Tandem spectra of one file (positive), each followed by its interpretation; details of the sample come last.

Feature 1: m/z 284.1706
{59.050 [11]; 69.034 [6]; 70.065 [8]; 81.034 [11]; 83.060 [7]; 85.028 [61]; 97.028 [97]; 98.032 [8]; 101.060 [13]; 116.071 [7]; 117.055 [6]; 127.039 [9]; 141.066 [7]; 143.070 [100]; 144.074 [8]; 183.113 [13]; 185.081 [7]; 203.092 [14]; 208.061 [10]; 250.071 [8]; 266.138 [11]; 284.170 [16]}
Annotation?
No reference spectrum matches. Formula candidates: C11H26NO7+ (70% of fragment height). Assuming C11H26NO7+: fragments: 203.092 C9H15O5+, 185.081 C9H13O4+, 143.070 C7H11O3+, 127.039 C6H7O3+, 117.055 C5H9O3+, 101.060 C5H9O2+, 97.028 C5H5O2+, 85.028 C4H5O2+, 81.034 C5H5O+, 69.034 C4H5O+, 59.050 C3H7O+. tR 0.7 min.

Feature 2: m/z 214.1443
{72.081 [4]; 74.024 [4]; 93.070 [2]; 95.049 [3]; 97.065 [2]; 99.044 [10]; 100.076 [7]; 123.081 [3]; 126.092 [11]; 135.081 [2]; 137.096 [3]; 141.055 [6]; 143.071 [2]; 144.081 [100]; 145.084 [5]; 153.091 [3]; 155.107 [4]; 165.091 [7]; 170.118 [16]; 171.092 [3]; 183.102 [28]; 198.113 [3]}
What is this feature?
Ion formula probably C11H20NO3+. This scan alone may not settle the call. tR 1.9 min.
Annotated peaks: 99.044 C5H7O2+; 141.055 C7H9O3+ loss of C4H11N; 155.107 C9H15O2+ loss of C2H5NO; 165.091 C10H13O2+ loss of CH7NO; 170.118 C9H16NO2+ loss of C2H4O; 183.102 C10H15O3+ loss of CH5N

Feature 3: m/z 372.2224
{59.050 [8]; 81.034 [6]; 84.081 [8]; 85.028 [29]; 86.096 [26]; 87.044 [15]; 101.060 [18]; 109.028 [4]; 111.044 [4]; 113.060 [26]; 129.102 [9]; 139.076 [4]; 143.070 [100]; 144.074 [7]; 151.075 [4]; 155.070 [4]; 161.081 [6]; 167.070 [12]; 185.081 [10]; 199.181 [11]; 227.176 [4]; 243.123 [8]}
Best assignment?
Ion formula probably C15H34NO9+. tR 1.5 min.
Annotated peaks: 59.050 C3H7O+; 81.034 C5H5O+; 85.028 C4H5O2+; 87.044 C4H7O2+; 101.060 C5H9O2+; 113.060 C6H9O2+; 139.076 C8H11O2+; 143.070 C7H11O3+; 161.081 C7H13O4+; 167.070 C9H11O3+; 185.081 C9H13O4+; 243.123 C12H19O5+

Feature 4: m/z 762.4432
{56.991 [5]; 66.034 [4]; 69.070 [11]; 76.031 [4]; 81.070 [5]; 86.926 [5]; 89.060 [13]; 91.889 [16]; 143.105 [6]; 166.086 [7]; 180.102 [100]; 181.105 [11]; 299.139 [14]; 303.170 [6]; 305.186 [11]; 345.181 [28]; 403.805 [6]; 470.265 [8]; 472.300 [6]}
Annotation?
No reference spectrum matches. Formula: undetermined. Fragments with one fitting formula: 89.060 C4H9O2+, 69.070 C5H9+. tR 4.5 min.

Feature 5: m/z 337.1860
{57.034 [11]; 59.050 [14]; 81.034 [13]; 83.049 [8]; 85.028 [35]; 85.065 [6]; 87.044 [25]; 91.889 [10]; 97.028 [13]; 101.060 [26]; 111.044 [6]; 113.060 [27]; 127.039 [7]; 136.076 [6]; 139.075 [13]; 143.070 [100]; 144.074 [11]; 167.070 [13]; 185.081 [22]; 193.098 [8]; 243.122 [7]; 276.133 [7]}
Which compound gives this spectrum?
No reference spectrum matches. Formula candidates: C15H29O8+ (85% of fragment height). If right, neutral C15H28O8, [M+H]+. Assuming C15H29O8+: main product ions: 243.122 C12H19O5+, 185.081 C9H13O4+, 167.070 C9H11O3+, 143.070 C7H11O3+, 139.075 C8H11O2+, 127.039 C6H7O3+, 113.060 C6H9O2+, 111.044 C6H7O2+, 101.060 C5H9O2+, 97.028 C5H5O2+, 87.044 C4H7O2+, 85.065 C5H9O+, 85.028 C4H5O2+, 83.049 C5H7O+, 81.034 C5H5O+, 59.050 C3H7O+, 57.034 C3H5O+. tR 1.5 min.

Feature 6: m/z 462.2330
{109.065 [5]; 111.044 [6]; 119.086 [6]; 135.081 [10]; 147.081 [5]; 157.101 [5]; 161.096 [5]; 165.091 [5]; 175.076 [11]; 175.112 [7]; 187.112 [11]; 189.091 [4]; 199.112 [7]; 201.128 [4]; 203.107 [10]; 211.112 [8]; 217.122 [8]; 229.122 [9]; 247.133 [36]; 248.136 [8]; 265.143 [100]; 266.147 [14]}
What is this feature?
[M+NH4]+ of C21H32O10; a weak lead is dihydrophaseic acid 4-O-glucoside, CC(C=CC1(O)C2(C)COC1(C)CC(OC1OC(CO)C(O)C(O)C1O)C2)=CC(=O)O or something close to it. Likely class: Prenol lipids. tR 1.8 min.
Annotated peaks: 109.065 C7H9O+; 111.044 C6H7O2+; 119.086 C9H11+; 135.081 C9H11O+; 147.081 C10H11O+; 157.101 C12H13+; 161.096 C11H13O+; 165.091 C10H13O2+; 175.076 C11H11O2+; 175.112 C12H15O+; 187.112 C13H15O+; 189.091 C12H13O2+; 199.112 C14H15O+; 201.128 C14H17O+; 203.107 C13H15O2+; 211.112 C15H15O+; 217.122 C14H17O2+; 229.122 C15H17O2+; 247.133 C15H19O3+; 265.143 C15H21O4+
Possible structures for C21H32O10 [M+NH4]+ (probability): 0.21 dihydrophaseic acid 4-O-glucoside, CC(C=CC1(O)C2(C)COC1(C)CC(OC1OC(CO)C(O)C(O)C1O)C2)=CC(=O)O; 0.11 CC1C2(OC3OC(CO)C(O)C(O)C3O)CC34CC(=O)OC3(CC(O)C4C)C1(C)CO2; 0.68 something else

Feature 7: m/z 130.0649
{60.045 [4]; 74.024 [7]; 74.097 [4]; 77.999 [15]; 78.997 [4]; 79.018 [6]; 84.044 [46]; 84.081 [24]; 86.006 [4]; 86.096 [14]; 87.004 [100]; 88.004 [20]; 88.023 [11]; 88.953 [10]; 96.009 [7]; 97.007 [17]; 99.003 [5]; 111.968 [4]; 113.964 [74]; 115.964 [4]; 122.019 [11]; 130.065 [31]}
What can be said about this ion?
Ion formula probably C9H8N+. Possibly formed in the source. Much of the strong signal is not assigned to this ion. tR 4.3 min.
